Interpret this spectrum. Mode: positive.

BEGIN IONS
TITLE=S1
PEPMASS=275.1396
105.069 100 C8H9+
191.086 83
130.064 78 C9H8N+
233.133 73
273.159 72
117.070 62 C9H9+
91.054 61 C7H7+
234.952 58
156.082 56 C11H10N+
218.110 54
136.076 51 C8H10NO+
168.079 48
202.062 47
203.087 46
257.128 46 C15H17N2O2+ (loss of H2O)
216.942 40
120.082 39 C8H10N+
178.080 39
205.100 39
198.932 37
184.080 36
228.041 34
193.099 30 C10H13N2O2+ (loss of C5H6O)
99.986 29
112.077 29 C6H10NO+
115.053 29 C9H7+
217.098 29 C12H13N2O2+ (loss of C3H6O)
155.086 29 C12H11+
END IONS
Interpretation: Best ion formula, uncertain: C15H19N2O3+. (p = 0.54). RT = 2.7 min

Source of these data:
Organism or sample type: Mus musculus
Instrument: maXis
Study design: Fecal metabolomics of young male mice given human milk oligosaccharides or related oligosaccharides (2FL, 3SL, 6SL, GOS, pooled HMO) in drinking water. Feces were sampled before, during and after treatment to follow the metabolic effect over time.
Material: feces
Treatment: HMO in drinking water
Time: day of treatment: d1
Treatment stage: Treatment
Method: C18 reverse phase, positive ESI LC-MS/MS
Tags: Metabolomics
MassIVE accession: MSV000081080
